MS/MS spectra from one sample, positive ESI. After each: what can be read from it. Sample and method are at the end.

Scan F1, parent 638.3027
87.0442 (22) [C4H7O2+]  155.0704 (100) [C8H11O3+]  173.0811 (16) [C8H13O4+]  191.0916 (5) [C8H15O5+]  241.1071 (17) [C12H17O5+]  259.1172 (17) [C12H19O6+]  277.1286 (5) [C12H21O7+]  345.1551 (10) [C16H25O8+]  363.1653 (4) [C16H27O9+]  638.3111 (4)
Interpretation: Likely CC(O)CC(=O)OC(C)CC(=O)OC(C)CC(=O)OC(C)CC(=O)OC(C)CC(=O)OC(C)CC(=O)OC(C)CC(=O)O (C28H44O15, [M+NH4]+). Class: Carboxylic acids and derivatives. Observed at 8.8 min.
Ranked candidates for C28H44O15 [M+NH4]+: CC(O)CC(=O)OC(C)CC(=O)OC(C)CC(=O)OC(C)CC(=O)OC(C)CC(=O)OC(C)CC(=O)OC(C)CC(=O)O, p=75%; other, p=25%

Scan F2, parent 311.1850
101.0598 (93) [C5H9O2+]  107.0857 (14) [C8H11+]  109.0649 (32) [C7H9O+]  129.0548 (100) [C6H9O3+]  165.1278 (25) [C11H17O+]  191.1068 (19) [C12H15O2+]  233.1541 (45) [C15H21O2+ (loss of C2H6O3)]  251.1642 (24) [C15H23O3+ (loss of C2H4O2)]  261.1486 (44) [C16H21O3+ (loss of CH6O2)]  279.1595 (54) [C16H23O4+ (loss of CH4O)]
Interpretation: Likely formula C17H26O5 ([M+H]+, ion C17H27O5+). Observed at 8.9 min.

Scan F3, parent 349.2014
225.0443 (30)  226.0477 (46)  252.0260 (34)  257.1537 (33) [C17H21O2+ (loss of C3H8O3)]  270.0364 (48)  271.1683 (35)  308.0523 (79)  326.0626 (28)  331.1909 (48) [C20H27O4+ (loss of H2O)]  349.2007 (100) [C20H29O5+ (precursor)]
Interpretation: Likely formula C20H28O5 ([M+H]+, ion C20H29O5+). Observed at 8.9 min.

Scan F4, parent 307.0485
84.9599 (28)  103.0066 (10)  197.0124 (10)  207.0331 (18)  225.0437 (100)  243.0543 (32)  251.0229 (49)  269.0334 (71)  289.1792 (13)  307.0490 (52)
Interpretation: No formula scored well. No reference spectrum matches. Observed at 8.9 min.

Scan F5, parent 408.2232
81.0702 (9) [C6H9+]  89.0235 (15) [C3H5O3+]  95.0857 (26) [C7H11+]  129.0184 (38) [C5H5O4+]  151.1484 (11) [C11H19+]  157.1226 (21) [C9H17O2+]  161.1327 (9) [C12H17+]  179.1434 (12) [C12H19O+]  185.0812 (36) [C9H13O4+]  241.1802 (100) [C14H25O3+]
Interpretation: Best ion formula, uncertain: C18H34NO9+. Observed at 9.3 min.

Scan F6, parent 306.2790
85.1014 (19) [C6H13+]  127.1483 (2) [C9H19+]  129.0184 (3)  130.0219 (2)  135.0806 (6) [C9H11O+]  177.1277 (2) [C12H17O+]  180.1385 (14) [C11H18NO+]  261.2215 (5) [C18H29O+ (loss of C2H7N)]  265.1623 (1)  306.2794 (100) [C20H36NO+ (precursor)]
Interpretation: Likely formula C20H35NO ([M+H]+, ion C20H36NO+). Class: Benzene and substituted derivatives. Observed at 9.4 min.

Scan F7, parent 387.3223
97.0762 (2)  115.0867 (100) [C5H11N2O+]  116.0707 (9) [C5H10NO2+]  133.0969 (2)  141.0658 (3)  157.0975 (2)  333.2902 (3)  351.3011 (10) [C21H39N2O2+ (loss of 2 H2O)]  369.3117 (10) [C21H41N2O3+ (loss of H2O)]  387.3189 (5) [C21H43N2O4+ (precursor)]
Interpretation: Tentatively 3-hydroxyhexadecanoyl ornithine, CCCCCCCCCCCCCC(O)CC(=O)NC(CCCN)C(=O)O or a related isomer (C21H42N2O4, [M+H]+). Observed at 9.4 min.
Ranked candidates for C21H42N2O4 [M+H]+: 3-hydroxyhexadecanoyl ornithine, CCCCCCCCCCCCCC(O)CC(=O)NC(CCCN)C(=O)O, p=62%; other, p=38%

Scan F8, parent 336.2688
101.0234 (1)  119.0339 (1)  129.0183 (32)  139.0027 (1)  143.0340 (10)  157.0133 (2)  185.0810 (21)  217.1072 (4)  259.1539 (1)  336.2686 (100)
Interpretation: Low-mass fragments fit 129.0183 C5H5O4+. No formula scored well. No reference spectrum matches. Observed at 9.7 min.

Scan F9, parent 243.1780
77.0059 (5) [C2H5OS+]  81.0702 (11) [C6H9+]  83.0858 (7) [C6H11+]  95.0857 (13) [C7H11+]  97.1013 (9) [C7H13+]  109.1014 (13) [C8H13+]  111.1170 (5) [C8H15+]  123.1170 (10) [C9H15+]  137.1326 (5) [C10H17+]  243.1779 (100) [C14H27OS+ (precursor)]
Interpretation: Likely formula C14H26OS ([M+H]+, ion C14H27OS+). Observed at 9.8 min.

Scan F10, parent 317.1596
81.0701 (3)  95.0855 (4) [C7H11+]  106.0863 (6)  107.0847 (3)  109.1014 (4)  115.0755 (57) [C6H11O2+]  119.0857 (3)  129.0183 (100) [C5H5O4+]  185.0811 (13) [C9H13O4+]  299.1992 (5)
Interpretation: Best ion formula, uncertain: C15H25O7+. Observed at 9.9 min.

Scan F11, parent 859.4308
207.0630 (7) [C9H12NaO4+]  281.1360 (24) [C13H22NaO5+]  309.1312 (3)  327.1419 (2)  369.1527 (3)  381.1888 (13) [C18H30NaO7+]  441.2100 (100) [C20H34NaO9+]
Interpretation: Tentatively CCCCOC(=O)COC(=O)CC(O)(CC(=O)OCCCC)C(=O)OCCCC or a related isomer (C20H34O9, [2M+Na]+). Class: Carboxylic acids and derivatives. Another ion of the same compound would help confirm this. Observed at 9.9 min.

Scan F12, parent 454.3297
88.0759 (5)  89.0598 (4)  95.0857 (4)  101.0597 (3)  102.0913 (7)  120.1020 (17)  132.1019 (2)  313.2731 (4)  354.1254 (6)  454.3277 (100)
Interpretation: Low-mass fragments fit 132.1019 C6H14NO2+, 120.1020 C5H14NO2+, 102.0913 C5H12NO+, 101.0597 C5H9O2+, 95.0857 C7H11+, 89.0598 C4H9O2+, 88.0759 C4H10NO+. No formula scored well. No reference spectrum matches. Observed at 10.0 min.

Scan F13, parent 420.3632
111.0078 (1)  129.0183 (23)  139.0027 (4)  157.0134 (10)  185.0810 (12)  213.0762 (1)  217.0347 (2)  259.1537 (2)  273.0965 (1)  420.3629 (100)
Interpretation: Low-mass fragments fit 157.0134 C6H5O5+, 129.0183 C5H5O4+. No formula scored well. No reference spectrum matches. Observed at 10.8 min.

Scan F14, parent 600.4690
85.1013 (19) [C6H13+]  87.0442 (10) [C4H7O2+]  89.0598 (100) [C4H9O2+]  93.0700 (11) [C7H9+]  117.0910 (9) [C6H13O2+]  119.0856 (9) [C9H11+]  133.0861 (58) [C6H13O3+]  133.1017 (9) [C10H13+]  177.1125 (15) [C8H17O4+]  257.2470 (9) [C16H33O2+]
Interpretation: [M+NH4]+ of C30H62O10; probably Polidocanol, CCCCCCCCCCCCOCCOCCOCCOCCOCCOCCOCCOCCOCCO or a near isomer. Observed at 10.9 min.
Ranked candidates for C30H62O10 [M+NH4]+: Polidocanol, CCCCCCCCCCCCOCCOCCOCCOCCOCCOCCOCCOCCOCCO, p=27%; other, p=73%

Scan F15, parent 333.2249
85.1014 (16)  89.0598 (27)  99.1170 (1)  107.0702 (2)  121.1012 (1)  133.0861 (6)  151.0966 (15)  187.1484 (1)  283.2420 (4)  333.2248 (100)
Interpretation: Low-mass fragments fit 151.0966 C6H15O4+, 133.0861 C6H13O3+, 107.0702 C4H11O3+, 89.0598 C4H9O2+, 85.1014 C6H13+. No formula scored well. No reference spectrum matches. Observed at 10.9 min.

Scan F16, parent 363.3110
85.1014 (16) [C6H13+]  89.0598 (100)  97.1012 (3)  107.0703 (7) [C4H11O3+]  133.0860 (38)  151.0966 (7) [C6H15O4+]  177.1125 (7)  195.1229 (20) [C8H19O5+]  251.0476 (4)  322.2277 (5)
Interpretation: Tentatively 3,6,9,12-Tetraoxatetracosan-1-ol, CCCCCCCCCCCCOCCOCCOCCOCCO or a related isomer (C20H42O5, [M+H]+). Class: Organooxygen compounds. Observed at 10.9 min.
Ranked candidates for C20H42O5 [M+H]+: 3,6,9,12-Tetraoxatetracosan-1-ol, CCCCCCCCCCCCOCCOCCOCCOCCO, p=30%; 2-[2-[2-[2-(3-methylundecoxy)ethoxy]ethoxy]ethoxy]ethanol, CCCCCCCCC(C)CCOCCOCCOCCOCCO, p=3%; other, p=67%

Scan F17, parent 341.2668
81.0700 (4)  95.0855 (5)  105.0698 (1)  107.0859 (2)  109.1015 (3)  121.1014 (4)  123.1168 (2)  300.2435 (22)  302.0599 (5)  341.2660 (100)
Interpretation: Likely formula C18H38O4 ([M+Na]+, ion C18H38NaO4+). Observed at 10.9 min.

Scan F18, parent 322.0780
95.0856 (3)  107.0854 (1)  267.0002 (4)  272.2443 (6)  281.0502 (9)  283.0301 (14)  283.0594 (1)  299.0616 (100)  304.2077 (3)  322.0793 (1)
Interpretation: Likely siloxane background ion. Observed at 11.0 min.

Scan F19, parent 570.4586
85.1012 (12) [C6H13+]  89.0599 (100) [C4H9O2+]  133.0861 (53) [C6H13O3+]  177.1122 (23) [C8H17O4+]  223.0644 (18)  225.0439 (13)  227.2010 (87) [C14H27O2+]  237.0799 (15)  299.0616 (23)  447.3490 (9)
Interpretation: Likely formula C29H60O9 ([M+NH4]+, ion C29H64NO9+). Class: Organooxygen compounds. A better scan would help confirm this. Observed at 11.1 min.
Ranked candidates for C29H60O9 [M+NH4]+: CCCCCCCCCCCCCOCCOCCOCCOCCOCCOCCOCCOCCO, p=19%; CCCCCCCCCCCCOCCOCCOCCOCCOCCOCCOCCOCCOC, p=3%; CC(C)CCCCCCCCCCOCCOCCOCCOCCOCCOCCOCCOCCO, p=3%; other, p=75%

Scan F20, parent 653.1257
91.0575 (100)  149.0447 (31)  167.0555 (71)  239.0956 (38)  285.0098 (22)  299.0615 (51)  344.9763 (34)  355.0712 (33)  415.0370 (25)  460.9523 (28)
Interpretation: Likely siloxane background ion. Observed at 11.1 min.

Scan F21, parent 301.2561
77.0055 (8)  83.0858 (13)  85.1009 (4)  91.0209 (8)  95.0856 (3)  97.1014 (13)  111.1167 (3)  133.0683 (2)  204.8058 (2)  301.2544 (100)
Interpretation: Low-mass fragments fit 111.1167 C8H15+, 97.1014 C7H13+, 95.0856 C7H11+, 85.1009 C6H13+, 83.0858 C6H11+. Candidate ion formulas, none certain: C18H37OS+ (score 0.29, explains 88%). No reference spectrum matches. Observed at 11.2 min.

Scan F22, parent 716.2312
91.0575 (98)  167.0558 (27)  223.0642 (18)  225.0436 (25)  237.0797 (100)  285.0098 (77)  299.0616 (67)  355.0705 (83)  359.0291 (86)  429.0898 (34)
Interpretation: Likely siloxane background ion. Observed at 11.2 min.

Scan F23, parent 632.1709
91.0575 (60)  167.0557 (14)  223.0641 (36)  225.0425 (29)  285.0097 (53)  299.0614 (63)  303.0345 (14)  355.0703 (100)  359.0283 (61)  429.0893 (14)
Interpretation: Likely siloxane background ion. Observed at 11.2 min.

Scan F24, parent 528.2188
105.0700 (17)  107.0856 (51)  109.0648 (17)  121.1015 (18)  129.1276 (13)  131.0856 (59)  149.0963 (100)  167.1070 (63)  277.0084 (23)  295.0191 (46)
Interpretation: Low-mass fragments fit 167.1070 C10H15O2+, 149.0963 C10H13O+, 131.0856 C10H11+, 129.1276 C8H17O+, 121.1015 C9H13+, 109.0648 C7H9O+, 107.0856 C8H11+, 105.0700 C8H9+. Candidate ion formulas, none certain: C23H34N3O11+ (score 0.18, explains 94%). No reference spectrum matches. Observed at 11.3 min.

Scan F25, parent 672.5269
85.1012 (19) [C6H13+]  87.0441 (15) [C4H7O2+]  89.0598 (100) [C4H9O2+]  91.0577 (6)  133.0859 (58) [C6H13O3+]  167.0555 (6) [C5H11O6+]  177.1128 (18) [C8H17O4+]  237.0797 (21)  253.0748 (37)  299.0612 (7)
Interpretation: Tentatively CCCCCCCCCCCCCCOCCOCCOCCOCCOCCOCCOCCOCCOCCOCCO or a related isomer (C34H70O11, [M+NH4]+). Class: Organooxygen compounds. Observed at 11.3 min.
Ranked candidates for C34H70O11 [M+NH4]+: CCCCCCCCCCCCCCOCCOCCOCCOCCOCCOCCOCCOCCOCCOCCO, p=61%; other, p=39%

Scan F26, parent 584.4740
85.1013 (17) [C6H13+]  87.0440 (5) [C4H7O2+]  89.0598 (100) [C4H9O2+]  97.1014 (6) [C7H13+]  117.0910 (6) [C6H13O2+]  133.0860 (59) [C6H13O3+]  177.1122 (17) [C8H17O4+]  285.2788 (7) [C18H37O2+]  371.2292 (6) [C16H35O9+]  567.4465 (9) [C30H63O9+ (loss of NH3)]
Interpretation: Tentatively CCCCCCCCCCCCCCOCCOCCOCCOCCOCCOCCOCCOCCO or a related isomer (C30H62O9, [M+NH4]+). Class: Organooxygen compounds. Observed at 11.3 min.
Ranked candidates for C30H62O9 [M+NH4]+: CCCCCCCCCCCCCCOCCOCCOCCOCCOCCOCCOCCOCCO, p=65%; other, p=35%

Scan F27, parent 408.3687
85.1014 (16) [C6H13+]  89.0599 (100)  97.1013 (3)  107.0704 (7) [C4H11O3+]  133.0861 (41)  151.0967 (6) [C6H15O4+]  177.1124 (11)  195.1229 (37) [C8H19O5+]  391.3423 (34) [C22H47O5+ (loss of NH3)]  408.3630 (7)
Interpretation: Tentatively 2-[2-[2-(2-tetradecoxyethoxy)ethoxy]ethoxy]ethanol, CCCCCCCCCCCCCCOCCOCCOCCOCCO or a related isomer (C22H46O5, [M+NH4]+). Class: Organooxygen compounds. Observed at 11.3 min.
Ranked candidates for C22H46O5 [M+NH4]+: 2-[2-[2-(2-tetradecoxyethoxy)ethoxy]ethoxy]ethanol, CCCCCCCCCCCCCCOCCOCCOCCOCCO, p=69%; other, p=31%

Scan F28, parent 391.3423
81.0700 (42) [C6H9+]  85.1014 (10) [C6H13+]  89.0599 (100)  99.0806 (44) [C6H11O+]  107.0856 (11) [C8H11+]  109.1015 (12) [C8H13+]  133.0860 (39)  350.2592 (62)
Interpretation: Best ion formula, uncertain: C22H47O5+. Another ion of the same compound would help confirm this. Observed at 11.4 min.

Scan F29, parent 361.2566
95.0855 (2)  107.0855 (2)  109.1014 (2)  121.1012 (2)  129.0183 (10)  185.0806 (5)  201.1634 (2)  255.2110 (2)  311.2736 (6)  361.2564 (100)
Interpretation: Low-mass fragments fit 129.0183 C5H5O4+, 121.1012 C9H13+, 109.1014 C8H13+, 107.0855 C8H11+, 95.0855 C7H11+. No formula scored well. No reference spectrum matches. Observed at 11.4 min.

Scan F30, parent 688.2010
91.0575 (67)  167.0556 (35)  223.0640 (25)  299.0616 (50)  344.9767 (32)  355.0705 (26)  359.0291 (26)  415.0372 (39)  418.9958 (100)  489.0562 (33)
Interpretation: Likely siloxane background ion. Observed at 11.6 min.

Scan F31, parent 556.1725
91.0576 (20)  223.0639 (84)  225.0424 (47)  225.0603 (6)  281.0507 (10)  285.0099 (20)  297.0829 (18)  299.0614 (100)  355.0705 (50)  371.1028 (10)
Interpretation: Likely siloxane background ion. Observed at 11.6 min.

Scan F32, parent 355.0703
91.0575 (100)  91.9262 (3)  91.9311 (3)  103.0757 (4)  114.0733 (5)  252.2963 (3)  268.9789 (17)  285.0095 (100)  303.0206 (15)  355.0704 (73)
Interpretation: Likely siloxane background ion. Observed at 11.7 min.

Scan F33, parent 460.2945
85.1014 (15) [C6H13+]  89.0599 (96) [C4H9O2+]  107.0704 (4) [C4H11O3+]  133.0861 (50) [C6H13O3+]  151.0969 (4)  177.1126 (11) [C8H17O4+]  195.1228 (42) [C8H19O5+]  257.2476 (4)  363.3111 (100) [C20H43O5+ (loss of H3NO3S)]  447.3488 (3)
Interpretation: [M+NH4]+ of C20H42O8S; probably CCCCCCCCCCCCOCCOCCOCCOCCOS(=O)(=O)O or a near isomer. Class: Organic sulfuric acids and derivatives. Observed at 11.7 min.
Ranked candidates for C20H42O8S [M+NH4]+: CCCCCCCCCCCCOCCOCCOCCOCCOS(=O)(=O)O, p=75%; other, p=25%

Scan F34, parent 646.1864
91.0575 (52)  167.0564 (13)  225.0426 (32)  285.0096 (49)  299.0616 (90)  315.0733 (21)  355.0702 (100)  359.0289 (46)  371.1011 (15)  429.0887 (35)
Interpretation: Likely siloxane background ion. Observed at 11.7 min.

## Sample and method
Species named by the depositors: Coral reef
Material: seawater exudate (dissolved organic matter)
Setting: coral reef, Mo'orea (mesocosm incubation)
Dataset: IIN - Coral Reef Metabolites Moorea
